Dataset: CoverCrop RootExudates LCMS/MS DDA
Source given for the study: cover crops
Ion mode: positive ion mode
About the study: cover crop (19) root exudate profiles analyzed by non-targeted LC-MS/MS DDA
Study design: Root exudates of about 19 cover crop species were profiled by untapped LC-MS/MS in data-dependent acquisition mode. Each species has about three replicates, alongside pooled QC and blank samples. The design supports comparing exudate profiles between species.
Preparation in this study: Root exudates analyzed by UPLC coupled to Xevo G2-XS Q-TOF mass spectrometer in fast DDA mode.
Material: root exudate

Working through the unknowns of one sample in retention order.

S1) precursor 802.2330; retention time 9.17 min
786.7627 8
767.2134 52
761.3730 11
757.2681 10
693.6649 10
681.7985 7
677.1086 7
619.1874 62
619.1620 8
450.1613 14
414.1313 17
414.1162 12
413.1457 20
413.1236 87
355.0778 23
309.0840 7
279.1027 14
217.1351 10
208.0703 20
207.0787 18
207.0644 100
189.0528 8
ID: Best ion formula, uncertain: C41H40NO16+.
Assigned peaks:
- 677.1086 C33H25O16+
- 450.1613 C18H28NO12+
- 413.1457 C19H25O10+
- 413.1236 C22H21O8+
- 279.1027 C18H15O3+
- 207.0787 C15H11O+
- 207.0644 C11H11O4+
- 189.0528 C11H9O3+

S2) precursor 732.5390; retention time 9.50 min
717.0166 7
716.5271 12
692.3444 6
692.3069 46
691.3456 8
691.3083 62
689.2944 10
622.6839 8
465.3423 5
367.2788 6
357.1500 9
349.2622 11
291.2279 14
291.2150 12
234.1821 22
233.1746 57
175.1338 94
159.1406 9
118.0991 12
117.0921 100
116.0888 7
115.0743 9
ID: Tentatively PPG (12), CC(O)COC(C)COC(C)COC(C)COC(C)COC(C)COC(C)COC(C)COC(C)COC(C)COC(C)COC(C)CO or a related isomer (C36H74O13, [M+NH4]+). This scan alone may not settle the call.
Assigned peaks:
- 291.2150 C15H31O5+
- 233.1746 C12H25O4+
- 175.1338 C9H19O3+
- 117.0921 C6H13O2+
- 115.0743 C6H11O2+
Candidates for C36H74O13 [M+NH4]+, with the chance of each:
- PPG (12), CC(O)COC(C)COC(C)COC(C)COC(C)COC(C)COC(C)COC(C)COC(C)COC(C)COC(C)COC(C)CO 0.31
- none of these 0.69

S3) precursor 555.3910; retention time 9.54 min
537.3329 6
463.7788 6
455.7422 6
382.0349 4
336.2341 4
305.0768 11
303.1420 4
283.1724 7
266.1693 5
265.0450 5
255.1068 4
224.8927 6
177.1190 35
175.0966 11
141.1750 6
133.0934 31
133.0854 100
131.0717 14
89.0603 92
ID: Best ion formula, uncertain: C31H55O8+. Another ion of the same compound would help confirm this.
Assigned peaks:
- 303.1420 C14H23O7+
- 283.1724 C12H27O7+
- 255.1068 C9H19O8+
- 175.0966 C8H15O4+
- 131.0717 C6H11O3+
